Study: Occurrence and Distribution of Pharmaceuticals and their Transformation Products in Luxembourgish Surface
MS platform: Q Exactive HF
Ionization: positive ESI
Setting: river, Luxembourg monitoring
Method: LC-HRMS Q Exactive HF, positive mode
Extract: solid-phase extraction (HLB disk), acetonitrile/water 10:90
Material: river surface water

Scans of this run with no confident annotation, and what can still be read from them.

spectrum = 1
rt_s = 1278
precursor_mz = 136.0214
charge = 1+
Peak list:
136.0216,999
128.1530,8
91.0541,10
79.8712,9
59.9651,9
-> Tentative composition C7H6NS+.

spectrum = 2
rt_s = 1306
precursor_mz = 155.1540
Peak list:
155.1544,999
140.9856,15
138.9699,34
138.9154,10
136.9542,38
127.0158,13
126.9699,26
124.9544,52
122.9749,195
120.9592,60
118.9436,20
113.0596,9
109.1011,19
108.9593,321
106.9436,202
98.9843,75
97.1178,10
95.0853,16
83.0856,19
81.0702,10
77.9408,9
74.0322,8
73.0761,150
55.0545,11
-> Tentative composition C9H19N2+. This spectrum alone may not be enough to confirm it.

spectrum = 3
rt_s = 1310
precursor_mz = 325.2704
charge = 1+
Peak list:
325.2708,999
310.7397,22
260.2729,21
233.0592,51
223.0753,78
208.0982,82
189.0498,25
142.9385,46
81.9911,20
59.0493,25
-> Tentative composition C18H38NaO3+. Another ion of the same compound would help confirm this.

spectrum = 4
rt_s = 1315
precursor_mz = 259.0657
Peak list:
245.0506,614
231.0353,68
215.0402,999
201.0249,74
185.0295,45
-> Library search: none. Candidate ion formulas, none certain: C8H19O5S2+ (score 0.09, explains 100%).

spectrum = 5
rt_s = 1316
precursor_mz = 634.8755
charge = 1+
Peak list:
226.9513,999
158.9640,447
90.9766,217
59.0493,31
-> Reads as inorganic or metal-containing ion. Confidence 0.80.

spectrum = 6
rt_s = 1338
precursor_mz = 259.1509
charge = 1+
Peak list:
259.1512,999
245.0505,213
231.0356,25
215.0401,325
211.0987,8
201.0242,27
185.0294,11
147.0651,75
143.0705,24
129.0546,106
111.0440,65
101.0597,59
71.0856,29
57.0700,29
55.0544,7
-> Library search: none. No formula scored well. By mass alone: 71.0856 C5H11+, 57.0700 C4H9+.

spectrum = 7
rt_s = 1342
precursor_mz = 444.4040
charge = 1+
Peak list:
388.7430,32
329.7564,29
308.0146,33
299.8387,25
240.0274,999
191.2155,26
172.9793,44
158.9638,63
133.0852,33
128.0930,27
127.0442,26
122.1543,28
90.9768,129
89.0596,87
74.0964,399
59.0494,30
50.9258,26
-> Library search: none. No formula scored well. By mass alone: 89.0596 C4H9O2+, 74.0964 C4H12N+.

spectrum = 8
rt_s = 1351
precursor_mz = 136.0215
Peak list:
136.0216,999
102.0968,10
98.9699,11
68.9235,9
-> Tentative composition C7H6NS+.

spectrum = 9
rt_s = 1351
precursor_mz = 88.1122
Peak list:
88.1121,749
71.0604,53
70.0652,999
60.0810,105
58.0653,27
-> Likely formula C5H13N ([M+H]+, ion C5H14N+).

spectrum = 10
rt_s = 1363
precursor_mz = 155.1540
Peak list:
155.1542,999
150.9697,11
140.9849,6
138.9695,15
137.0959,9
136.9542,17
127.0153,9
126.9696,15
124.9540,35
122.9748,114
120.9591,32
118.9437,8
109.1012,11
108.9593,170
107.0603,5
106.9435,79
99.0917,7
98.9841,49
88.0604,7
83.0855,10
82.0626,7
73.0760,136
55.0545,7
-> Tentative composition C9H19N2+. This spectrum alone may not be enough to confirm it.

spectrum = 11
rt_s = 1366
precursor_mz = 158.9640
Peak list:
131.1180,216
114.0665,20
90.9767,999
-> Reads as inorganic or metal-containing ion. A better scan would help confirm this. Confidence 0.63.

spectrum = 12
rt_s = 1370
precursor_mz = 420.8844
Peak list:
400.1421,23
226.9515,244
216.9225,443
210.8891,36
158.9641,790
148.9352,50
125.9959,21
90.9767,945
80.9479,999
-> Reads as inorganic or metal-containing ion. Confidence 0.80.

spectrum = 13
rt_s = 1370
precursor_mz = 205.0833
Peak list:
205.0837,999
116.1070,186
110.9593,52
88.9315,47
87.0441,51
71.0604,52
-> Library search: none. No formula scored well. By mass alone: 87.0441 C4H7O2+, 71.0604 C3H7N2+.

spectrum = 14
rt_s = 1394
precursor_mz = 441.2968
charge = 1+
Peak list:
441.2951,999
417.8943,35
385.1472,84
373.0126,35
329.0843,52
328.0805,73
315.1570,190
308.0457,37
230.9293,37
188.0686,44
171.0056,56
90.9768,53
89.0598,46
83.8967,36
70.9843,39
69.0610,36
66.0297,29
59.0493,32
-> Composition C26H42NaO4+; not identified further. A better scan would help confirm this.

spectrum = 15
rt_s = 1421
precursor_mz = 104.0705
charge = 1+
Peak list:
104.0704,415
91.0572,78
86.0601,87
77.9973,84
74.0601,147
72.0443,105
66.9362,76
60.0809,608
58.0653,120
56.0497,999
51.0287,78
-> Likely formula C4H9NO2 ([M+H]+, ion C4H10NO2+). Confidence 0.88.
Annotated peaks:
  104.0704 C4H10NO2+ (precursor)
  86.0601 C4H8NO+ (loss of H2O)
  74.0601 C3H8NO+ (loss of CH2O)
  72.0443 C3H6NO+ (loss of CH4O)
  60.0809 C3H10N+ (loss of CO2)
  58.0653 C3H8N+ (loss of CH2O2)
  56.0497 C3H6N+ (loss of CH4O2)

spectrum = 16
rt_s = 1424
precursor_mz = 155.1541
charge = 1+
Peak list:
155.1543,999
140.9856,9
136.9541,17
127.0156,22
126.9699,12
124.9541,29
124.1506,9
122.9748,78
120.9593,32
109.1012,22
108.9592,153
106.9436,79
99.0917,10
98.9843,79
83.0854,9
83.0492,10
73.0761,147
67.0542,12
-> Tentative composition C9H19N2+. This spectrum alone may not be enough to confirm it.

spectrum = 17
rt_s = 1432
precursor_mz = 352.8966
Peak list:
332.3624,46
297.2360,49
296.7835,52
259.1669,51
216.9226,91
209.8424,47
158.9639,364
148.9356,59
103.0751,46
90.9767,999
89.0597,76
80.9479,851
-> Reads as inorganic or metal-containing ion. Confidence 0.80.

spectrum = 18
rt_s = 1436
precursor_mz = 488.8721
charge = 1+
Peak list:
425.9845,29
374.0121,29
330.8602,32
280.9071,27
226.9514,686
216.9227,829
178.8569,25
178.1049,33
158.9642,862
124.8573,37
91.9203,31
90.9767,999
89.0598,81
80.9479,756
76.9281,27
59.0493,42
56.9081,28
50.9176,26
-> Reads as inorganic or metal-containing ion. Confidence 0.80.

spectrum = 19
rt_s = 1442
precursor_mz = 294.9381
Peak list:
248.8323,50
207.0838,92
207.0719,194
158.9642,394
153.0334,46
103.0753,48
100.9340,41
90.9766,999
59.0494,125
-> Reads as inorganic or metal-containing ion. Confidence 0.80.
